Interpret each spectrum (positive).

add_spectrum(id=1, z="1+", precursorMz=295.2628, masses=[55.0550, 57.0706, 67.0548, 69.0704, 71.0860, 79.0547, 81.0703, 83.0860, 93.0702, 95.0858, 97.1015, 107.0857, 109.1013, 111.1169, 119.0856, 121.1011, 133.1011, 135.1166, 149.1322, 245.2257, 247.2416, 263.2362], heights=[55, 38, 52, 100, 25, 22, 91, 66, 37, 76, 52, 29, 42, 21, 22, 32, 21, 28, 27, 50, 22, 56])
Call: A weak lead: FA 18:1;O methyl ester, C19H36O3, [M+H-H2O]+. Confidence 0.66. Retention 12 s.

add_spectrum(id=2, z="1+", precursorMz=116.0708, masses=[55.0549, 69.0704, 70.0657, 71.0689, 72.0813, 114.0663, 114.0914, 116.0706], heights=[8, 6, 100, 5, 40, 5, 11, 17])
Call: Precursor loses CO2 to 72.0813, CH2O2 to 70.0657. Tentatively Proline, O=C(O)C1CCCN1 (C5H9NO2, [M+H]+). Likely class: Carboxylic acids and derivatives. Confidence 0.68. Retention 13 s.
Ranked candidates for C5H9NO2 [M+H]+: Proline, O=C(O)C1CCCN1 68%; 2-imino-3-methylbutanoic acid, CC(C)C(=N)C(=O)O 4%; 2-(prop-1-enylamino)acetic acid, CC=CNCC(=O)O 3%; other 25%

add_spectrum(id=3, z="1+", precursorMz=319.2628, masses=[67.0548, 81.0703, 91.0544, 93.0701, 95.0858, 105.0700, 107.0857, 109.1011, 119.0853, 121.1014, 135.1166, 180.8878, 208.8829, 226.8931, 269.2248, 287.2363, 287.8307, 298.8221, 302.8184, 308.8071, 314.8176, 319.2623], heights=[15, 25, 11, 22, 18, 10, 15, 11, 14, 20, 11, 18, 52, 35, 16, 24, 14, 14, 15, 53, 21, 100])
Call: Composition C21H35O2+; not identified further. Retention 13 s.

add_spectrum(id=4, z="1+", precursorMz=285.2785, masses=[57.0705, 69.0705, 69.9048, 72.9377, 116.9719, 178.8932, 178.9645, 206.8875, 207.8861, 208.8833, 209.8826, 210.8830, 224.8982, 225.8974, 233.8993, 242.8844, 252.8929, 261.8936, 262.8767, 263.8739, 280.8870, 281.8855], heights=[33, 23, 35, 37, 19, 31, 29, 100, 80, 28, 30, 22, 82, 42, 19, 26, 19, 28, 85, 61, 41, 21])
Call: Best ion formula, uncertain: C18H37O2+. Much of the strong signal is not assigned to this ion. Retention 13 s.

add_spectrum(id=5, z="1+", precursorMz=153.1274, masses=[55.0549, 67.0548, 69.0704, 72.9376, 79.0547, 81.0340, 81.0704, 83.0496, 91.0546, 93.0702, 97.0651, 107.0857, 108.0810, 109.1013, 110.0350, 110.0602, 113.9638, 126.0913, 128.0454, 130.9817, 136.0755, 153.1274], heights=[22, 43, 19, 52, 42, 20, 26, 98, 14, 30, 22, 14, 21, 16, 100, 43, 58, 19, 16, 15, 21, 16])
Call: Precursor loses C2H6O to 107.0857, C4H8 to 97.0651. Ion C10H17O+, likely [M+H]+ of C10H16O; structure open. Retention 14 s.

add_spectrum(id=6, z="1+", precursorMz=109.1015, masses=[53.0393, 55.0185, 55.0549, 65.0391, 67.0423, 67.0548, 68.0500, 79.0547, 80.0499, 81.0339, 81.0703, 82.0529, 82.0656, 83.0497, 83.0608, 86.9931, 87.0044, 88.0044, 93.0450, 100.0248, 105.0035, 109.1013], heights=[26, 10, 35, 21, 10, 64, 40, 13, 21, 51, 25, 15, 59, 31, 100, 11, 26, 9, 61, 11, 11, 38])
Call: Precursor loses C2H4 to 81.0703, C3H6 to 67.0548, C4H8 to 53.0393. Composition C8H13+; not identified further. This scan alone may not settle the call. Much of the strong signal is not assigned to this ion. Retention 14 s.

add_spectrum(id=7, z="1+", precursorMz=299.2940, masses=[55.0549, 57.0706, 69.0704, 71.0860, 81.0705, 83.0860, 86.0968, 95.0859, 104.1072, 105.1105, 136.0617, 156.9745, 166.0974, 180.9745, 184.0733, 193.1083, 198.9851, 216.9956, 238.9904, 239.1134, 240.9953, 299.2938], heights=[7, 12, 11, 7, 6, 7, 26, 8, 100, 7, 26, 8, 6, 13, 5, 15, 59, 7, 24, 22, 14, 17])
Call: By mass alone: 95.0859 C7H11+, 86.0968 C5H12N+, 83.0860 C6H11+, 81.0705 C6H9+, 71.0860 C5H11+, 69.0704 C5H9+, 57.0706 C4H9+, 55.0549 C4H7+. Formula: undetermined. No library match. Retention 14 s.

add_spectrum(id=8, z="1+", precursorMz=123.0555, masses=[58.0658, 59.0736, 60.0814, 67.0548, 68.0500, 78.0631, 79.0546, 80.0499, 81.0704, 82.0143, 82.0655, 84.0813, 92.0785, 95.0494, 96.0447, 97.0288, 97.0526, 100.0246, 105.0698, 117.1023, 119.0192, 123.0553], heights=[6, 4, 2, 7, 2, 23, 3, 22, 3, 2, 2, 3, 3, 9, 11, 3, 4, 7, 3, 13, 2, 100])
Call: Precursor loses HCN to 96.0447, HNCO to 80.0499. Best ion formula, uncertain: C6H7N2O+. Retention 14 s.

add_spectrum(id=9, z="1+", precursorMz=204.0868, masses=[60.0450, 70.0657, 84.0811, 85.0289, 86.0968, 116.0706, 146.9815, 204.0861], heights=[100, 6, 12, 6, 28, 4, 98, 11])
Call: Composition C8H14NO5+; not identified further. This scan alone may not settle the call. Confidence 0.94. Retention 14 s.
Ranked candidates for C8H15NO6 [M+H-H2O]+: N-Acetyl-glucopyranosylamine, CC(=O)NC1OC(CO)C(O)C(O)C1O 8%; N-acetylglucosamine, CC(=O)NC1C(O)OC(CO)C(O)C1O 3%; other 89%

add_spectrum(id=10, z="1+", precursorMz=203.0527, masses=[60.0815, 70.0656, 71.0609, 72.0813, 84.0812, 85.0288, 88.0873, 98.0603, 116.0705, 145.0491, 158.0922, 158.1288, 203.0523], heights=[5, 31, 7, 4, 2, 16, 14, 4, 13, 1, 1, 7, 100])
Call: By mass alone: 98.0603 C5H8NO+, 71.0609 C3H7N2+. Formula: undetermined. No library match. Retention 15 s.

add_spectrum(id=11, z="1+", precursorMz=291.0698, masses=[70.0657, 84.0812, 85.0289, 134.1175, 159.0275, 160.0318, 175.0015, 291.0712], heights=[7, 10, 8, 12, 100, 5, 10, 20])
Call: Precursor loses C5H8O4 to 159.0275. [M+Na]+ of C10H12N4O5; a weak lead is Inosine, O=c1nc[nH]c2c1ncn2C1OC(CO)C(O)C1O or something close to it. Likely class: Purine nucleosides. Confidence 0.64. Retention 20 s.
Ranked candidates for C10H12N4O5 [M+Na]+: Inosine, O=c1nc[nH]c2c1ncn2C1OC(CO)C(O)C1O 31%; O=C1N=CN=C2C1C=NN2C1OC(CO)C(O)C1O 3%; other 66%

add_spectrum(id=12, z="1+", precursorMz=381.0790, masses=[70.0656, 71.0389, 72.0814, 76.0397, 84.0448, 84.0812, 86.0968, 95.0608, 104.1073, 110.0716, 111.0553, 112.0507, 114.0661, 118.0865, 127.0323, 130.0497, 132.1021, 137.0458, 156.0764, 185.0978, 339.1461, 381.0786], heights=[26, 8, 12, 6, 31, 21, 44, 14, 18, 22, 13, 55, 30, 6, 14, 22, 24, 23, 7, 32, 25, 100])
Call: By mass alone: 130.0497 C5H8NO3+, 114.0661 C4H8N3O+, 112.0507 C4H6N3O+, 104.1073 C5H14NO+, 86.0968 C5H12N+, 84.0812 C5H10N+, 84.0448 C4H6NO+, 70.0656 C4H8N+. Often a marker: 104.1073 (choline), 84.0812 (lysine or pipecolate immonium), 84.0448 (glutamate or glutamine fragment); isomers are possible. Candidate ion formulas, none certain: C14H17N6O3S2+ 0.10. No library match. Retention 26 s.

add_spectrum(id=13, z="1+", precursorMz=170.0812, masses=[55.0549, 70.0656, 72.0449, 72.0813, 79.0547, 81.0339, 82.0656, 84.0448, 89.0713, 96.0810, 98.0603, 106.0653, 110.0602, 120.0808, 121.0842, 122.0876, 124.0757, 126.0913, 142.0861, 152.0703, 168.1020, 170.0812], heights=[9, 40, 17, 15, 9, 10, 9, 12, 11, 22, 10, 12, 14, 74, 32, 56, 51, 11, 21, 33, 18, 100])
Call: Precursor loses H2O to 152.0703, CO to 142.0861, CH2O2 to 124.0757, C2H2O3 to 96.0810. Ion C8H12NO3+, likely [M+H]+ of C8H11NO3; structure open. This scan alone may not settle the call. Confidence 0.79. Retention 28 s.
Ranked candidates for C8H11NO3 [M+H]+: pyridoxine, Cc1ncc(CO)c(CO)c1O 18%; 1-(2-hydroxyethyl)-5-(hydroxymethyl)pyrrole-2-carbaldehyde, O=Cc1ccc(CO)n1CCO 4%; other 78%

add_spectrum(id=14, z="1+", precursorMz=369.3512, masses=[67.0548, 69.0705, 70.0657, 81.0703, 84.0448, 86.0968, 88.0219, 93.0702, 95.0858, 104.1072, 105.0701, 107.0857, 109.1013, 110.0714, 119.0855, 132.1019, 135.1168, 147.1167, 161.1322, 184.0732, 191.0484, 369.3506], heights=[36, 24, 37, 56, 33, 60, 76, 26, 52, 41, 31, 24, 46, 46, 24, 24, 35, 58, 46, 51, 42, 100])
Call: By mass alone: 161.1322 C12H17+, 147.1167 C11H15+, 110.0714 C5H8N3+, 109.1013 C8H13+, 104.1072 C5H14NO+, 95.0858 C7H11+, 86.0968 C5H12N+, 81.0703 C6H9+. Often a marker: 110.0714 (histidine immonium), 104.1072 (choline); isomers are possible. Formula: undetermined. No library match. Retention 29 s.

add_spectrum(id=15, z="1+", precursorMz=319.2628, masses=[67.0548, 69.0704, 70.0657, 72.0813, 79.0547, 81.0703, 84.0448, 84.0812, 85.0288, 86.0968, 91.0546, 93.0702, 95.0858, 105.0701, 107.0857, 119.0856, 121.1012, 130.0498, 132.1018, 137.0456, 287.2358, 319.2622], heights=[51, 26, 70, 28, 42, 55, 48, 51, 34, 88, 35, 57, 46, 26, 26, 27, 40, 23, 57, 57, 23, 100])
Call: By mass alone: 95.0858 C7H11+, 93.0702 C7H9+, 86.0968 C5H12N+, 84.0812 C5H10N+, 84.0448 C4H6NO+, 81.0703 C6H9+, 70.0657 C4H8N+, 67.0548 C5H7+. Often a marker: 86.0968 (leucine or isoleucine immonium), 84.0812 (lysine or pipecolate immonium), 84.0448 (glutamate or glutamine fragment); isomers are possible. Formula: undetermined. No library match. Retention 29 s.

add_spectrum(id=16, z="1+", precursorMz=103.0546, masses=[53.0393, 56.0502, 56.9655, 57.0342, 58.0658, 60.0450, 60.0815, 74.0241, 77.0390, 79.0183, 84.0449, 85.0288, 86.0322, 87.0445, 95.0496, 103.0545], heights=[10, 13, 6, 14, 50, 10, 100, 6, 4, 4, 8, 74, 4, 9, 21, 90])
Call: Best ion formula, uncertain: C8H7+. This spectrum alone may not be enough to confirm it. Much of the strong signal is not assigned to this ion. Retention 33 s.

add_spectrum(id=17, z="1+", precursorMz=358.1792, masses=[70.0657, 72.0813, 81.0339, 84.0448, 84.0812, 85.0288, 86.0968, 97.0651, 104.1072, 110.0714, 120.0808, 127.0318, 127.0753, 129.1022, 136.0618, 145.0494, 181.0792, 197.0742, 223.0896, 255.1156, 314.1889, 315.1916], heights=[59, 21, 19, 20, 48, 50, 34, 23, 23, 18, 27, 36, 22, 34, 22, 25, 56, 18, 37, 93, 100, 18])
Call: By mass alone: 120.0808 C8H10N+, 104.1072 C5H14NO+, 97.0651 C6H9O+, 86.0968 C5H12N+, 85.0288 C4H5O2+, 84.0812 C5H10N+, 72.0813 C4H10N+, 70.0657 C4H8N+. Often a marker: 120.0808 (phenylalanine immonium), 104.1072 (choline), 84.0812 (lysine or pipecolate immonium); isomers are possible. Candidate ion formulas, none certain: C16H28N3O4S+ 0.39. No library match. Retention 34 s.

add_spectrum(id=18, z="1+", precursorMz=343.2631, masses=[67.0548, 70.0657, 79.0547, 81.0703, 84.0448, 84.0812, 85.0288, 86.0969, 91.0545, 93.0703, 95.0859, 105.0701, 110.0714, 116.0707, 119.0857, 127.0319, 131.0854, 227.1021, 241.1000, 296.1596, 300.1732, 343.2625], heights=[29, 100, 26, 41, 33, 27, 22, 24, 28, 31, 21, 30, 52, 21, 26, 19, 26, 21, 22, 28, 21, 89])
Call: By mass alone: 110.0714 C5H8N3+, 105.0701 C8H9+, 93.0703 C7H9+, 91.0545 C7H7+, 84.0448 C4H6NO+, 81.0703 C6H9+, 70.0657 C4H8N+, 67.0548 C5H7+. Often a marker: 110.0714 (histidine immonium), 91.0545 (benzyl or tropylium), 84.0448 (glutamate or glutamine fragment); isomers are possible. Formula: undetermined. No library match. Retention 35 s.

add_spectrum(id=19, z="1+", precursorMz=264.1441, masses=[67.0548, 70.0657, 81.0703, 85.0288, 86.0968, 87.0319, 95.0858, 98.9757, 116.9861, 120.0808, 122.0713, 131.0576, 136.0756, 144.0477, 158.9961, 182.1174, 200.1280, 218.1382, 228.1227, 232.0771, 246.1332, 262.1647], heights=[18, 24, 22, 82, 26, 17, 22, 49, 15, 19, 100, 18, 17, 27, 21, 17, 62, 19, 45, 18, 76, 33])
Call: Precursor loses 2 H2O to 228.1227, CH2O2 + H2O to 200.1280. Best ion formula, uncertain: C11H22NO6+. Confidence 0.69. Retention 36 s.

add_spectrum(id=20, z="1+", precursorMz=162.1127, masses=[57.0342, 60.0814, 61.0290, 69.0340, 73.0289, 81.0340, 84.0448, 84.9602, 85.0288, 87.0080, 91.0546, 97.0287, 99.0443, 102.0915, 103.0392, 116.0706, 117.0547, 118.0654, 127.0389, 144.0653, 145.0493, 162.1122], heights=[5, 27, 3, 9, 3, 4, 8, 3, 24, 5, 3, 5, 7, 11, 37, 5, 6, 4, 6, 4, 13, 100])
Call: Precursor loses C2H7N to 117.0547, C2H6O to 116.0706, C3H9N to 103.0392, C2H4O2 to 102.0915. By mass alone: 117.0547 C5H9O3+, 116.0706 C5H10NO2+, 103.0392 C4H7O3+, 102.0915 C5H12NO+, 73.0289 C3H5O2+, 61.0290 C2H5O2+, 60.0814 C3H10N+, 57.0342 C3H5O+. Candidate ion formulas, none certain: C7H16NO3+ 0.37. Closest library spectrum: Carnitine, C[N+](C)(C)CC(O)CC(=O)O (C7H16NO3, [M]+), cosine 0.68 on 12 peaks; too weak to name it. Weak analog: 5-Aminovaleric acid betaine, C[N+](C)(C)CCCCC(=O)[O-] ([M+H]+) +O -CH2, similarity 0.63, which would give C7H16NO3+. Retention 36 s.

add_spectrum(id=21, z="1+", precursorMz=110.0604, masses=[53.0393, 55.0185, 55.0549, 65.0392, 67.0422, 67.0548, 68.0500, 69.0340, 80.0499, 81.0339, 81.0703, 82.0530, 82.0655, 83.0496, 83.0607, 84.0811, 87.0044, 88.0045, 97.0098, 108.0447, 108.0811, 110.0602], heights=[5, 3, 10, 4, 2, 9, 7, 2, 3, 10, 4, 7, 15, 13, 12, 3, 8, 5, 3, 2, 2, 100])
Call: Precursor loses HCN to 83.0496, CO to 82.0655, C2H2O to 68.0500, HNCO to 67.0548. Best ion formula, uncertain: C6H8NO+. Confidence 0.74. Retention 36 s.

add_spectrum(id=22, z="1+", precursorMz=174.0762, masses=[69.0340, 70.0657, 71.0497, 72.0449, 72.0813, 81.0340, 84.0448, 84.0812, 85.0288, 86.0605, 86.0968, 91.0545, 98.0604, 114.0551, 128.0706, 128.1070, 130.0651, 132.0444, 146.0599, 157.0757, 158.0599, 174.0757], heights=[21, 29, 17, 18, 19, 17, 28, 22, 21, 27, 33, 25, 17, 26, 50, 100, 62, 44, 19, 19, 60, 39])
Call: Precursor loses CH2O2 to 128.0706, C2H4O2 to 114.0551. Ion C7H12NO4+, likely [M+H]+ of C7H11NO4; structure open. This scan alone may not settle the call. Confidence 0.74. Retention 38 s.

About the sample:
Sample origin: Mus musculus
MS platform: Q Exactive Plus
Preparation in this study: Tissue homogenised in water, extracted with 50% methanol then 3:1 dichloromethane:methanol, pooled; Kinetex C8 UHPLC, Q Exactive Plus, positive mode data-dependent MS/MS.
Treatment: infected, benznidazole
Strain: C3H/HeJ
Health: acute Chagas disease
Material: liver
Method: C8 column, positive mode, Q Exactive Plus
Time: 17 days after infection
Project: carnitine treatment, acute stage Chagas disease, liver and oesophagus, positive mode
Keywords: Chagas disease, treatment, carnitine, benznidazole, liver, oesophagus
MassIVE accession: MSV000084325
